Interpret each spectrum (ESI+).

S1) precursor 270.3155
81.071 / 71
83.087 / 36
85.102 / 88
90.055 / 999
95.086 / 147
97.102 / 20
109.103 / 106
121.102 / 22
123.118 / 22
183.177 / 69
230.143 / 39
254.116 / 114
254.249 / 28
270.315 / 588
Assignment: Ion formula C18H40N+; adduct and structure open. This scan alone may not settle the call. Some main peaks are unassigned, so the spectrum may be mixed. tR 307 s.

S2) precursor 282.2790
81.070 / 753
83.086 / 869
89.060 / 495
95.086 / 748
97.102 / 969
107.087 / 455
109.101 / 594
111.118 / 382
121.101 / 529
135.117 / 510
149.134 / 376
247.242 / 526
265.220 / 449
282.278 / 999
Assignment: Losses from the precursor: H2O + NH3 to 247.242. Small ions: 109.101 C8H13+, 97.102 C7H13+, 95.086 C7H11+, 83.086 C6H11+, 81.070 C6H9+. tR 317 s.

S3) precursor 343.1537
95.086 / 21
105.034 / 749 (C7H5O+)
106.037 / 59
163.075 / 999 (C10H11O2+)
164.079 / 127
Assignment: Tentatively Di(propylene glycol) dibenzoate, CC(COCC(C)OC(=O)c1ccccc1)OC(=O)c1ccccc1 (C20H22O5, [M+H]+). tR 320 s.
Possible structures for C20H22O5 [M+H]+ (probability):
Di(propylene glycol) dibenzoate, CC(COCC(C)OC(=O)c1ccccc1)OC(=O)c1ccccc1 61%
2-(2-benzoyloxypropoxy)propyl benzoate, CC(COC(=O)c1ccccc1)OCC(C)OC(=O)c1ccccc1 11%
3-(3-benzoyloxypropoxy)propyl benzoate, O=C(OCCCOCCCOC(=O)c1ccccc1)c1ccccc1 10%
2-(1-benzoyloxypropan-2-yloxy)propyl benzoate, CC(COC(=O)c1ccccc1)OC(C)COC(=O)c1ccccc1 9%
none of these 9%

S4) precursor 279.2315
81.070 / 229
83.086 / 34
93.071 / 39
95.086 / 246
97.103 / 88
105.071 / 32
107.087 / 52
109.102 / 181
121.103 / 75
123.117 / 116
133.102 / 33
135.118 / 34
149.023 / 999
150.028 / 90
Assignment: Ion formula C18H31O2+; adduct and structure open. tR 317 s.

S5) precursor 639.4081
83.087 / 45 (C6H11+)
87.045 / 266 (C4H7O2+)
89.060 / 256 (C4H9O2+)
99.082 / 43 (C6H11O+)
101.061 / 123
115.077 / 124
117.091 / 265 (C6H13O2+)
125.002 / 104
133.087 / 148
143.119 / 50
175.134 / 59 (C9H19O3+)
177.114 / 42 (C8H17O4+)
617.405 / 40
639.406 / 999 (C33H60NaO10+ precursor)
Assignment: Likely formula C33H60O10 ([M+Na]+, ion C33H60NaO10+). This scan alone may not settle the call. tR 327 s.
Possible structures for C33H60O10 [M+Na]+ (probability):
Nonoxynol-9, CCCCCCCCCc1ccc(OCCOCCOCCOCCOCCOCCOCCOCCOCCO)cc1 29%
CCCCCCC(C)(C)c1ccc(OCCOCCOCCOCCOCCOCCOCCOCCOCCO)cc1 12%
CCC(C)(C)CC(C)(C)c1ccc(OCCOCCOCCOCCOCCOCCOCCOCCOCCO)cc1 (in silico) 3%
none of these 56%

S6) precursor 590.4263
85.102 / 195 (C6H13+)
87.045 / 144 (C4H7O2+)
89.060 / 999
121.065 / 230 (C8H9O+)
131.070 / 74 (C6H11O3+)
133.086 / 684
147.080 / 74 (C10H11O+)
165.091 / 151 (C10H13O2+)
177.112 / 207
247.206 / 204 (C17H27O+)
291.231 / 343
292.235 / 75
573.402 / 128 (C31H57O9+ loss of NH3)
574.406 / 99
Assignment: Tentatively CCCCCCCCCc1ccc(OCCOCCOCCOCCOCCOCCOCCOCCO)cc1 or a related isomer (C31H56O9, [M+NH4]+). tR 325 s.
Possible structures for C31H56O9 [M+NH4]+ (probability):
CCCCCCCCCc1ccc(OCCOCCOCCOCCOCCOCCOCCOCCO)cc1 30%
CCCCCCC(C)(C)c1ccc(OCCOCCOCCOCCOCCOCCOCCOCCO)cc1 20%
none of these 50%

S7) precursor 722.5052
85.103 / 200
87.045 / 489 (C4H7O2+)
89.060 / 999 (C4H9O2+)
99.081 / 128 (C6H11O+)
115.077 / 260
117.091 / 566 (C6H13O2+)
117.140 / 134
131.072 / 141 (C6H11O3+)
133.086 / 672 (C6H13O3+)
143.120 / 198
169.066 / 137 (C12H9O+)
175.135 / 220 (C12H17N+•)
177.114 / 175
184.076 / 214 (C12H10NO+)
Assignment: Best ion formula, uncertain: C37H72NO12+. This ion alone may not settle the call. tR 325 s.

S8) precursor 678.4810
85.102 / 174 (C6H13+)
87.045 / 293 (C4H7O2+)
89.060 / 999 (C4H9O2+)
115.076 / 126 (C6H11O2+)
117.091 / 224 (C6H13O2+)
121.065 / 129 (C8H9O+)
131.072 / 110
133.086 / 692 (C6H13O3+)
147.082 / 106
175.135 / 94
177.112 / 214 (C8H17O4+)
184.076 / 114 (C12H10NO+)
247.205 / 207
291.232 / 225 (C19H31O2+)
Assignment: Tentatively CCCCCCCCCc1ccc(OCCOCCOCCOCCOCCOCCOCCOCCOCCOCCO)cc1 or a related isomer (C35H64O11, [M+NH4]+). tR 325 s.
Possible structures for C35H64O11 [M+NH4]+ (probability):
CCCCCCCCCc1ccc(OCCOCCOCCOCCOCCOCCOCCOCCOCCOCCO)cc1 17%
CCCCCCC(C)(C)c1ccc(OCCOCCOCCOCCOCCOCCOCCOCCOCCOCCO)cc1 14%
CC(C)CC(C)CC(C)c1ccc(OCCOCCOCCOCCOCCOCCOCCOCCOCCOCCO)cc1 6%
none of these 63%

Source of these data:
Source: Homo sapiens
MS platform: Q Exactive
Preparation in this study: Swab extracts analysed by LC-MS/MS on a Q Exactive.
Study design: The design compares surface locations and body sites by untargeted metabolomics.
Material: skin swab
Project: MS Human habitat Group 3
MassIVE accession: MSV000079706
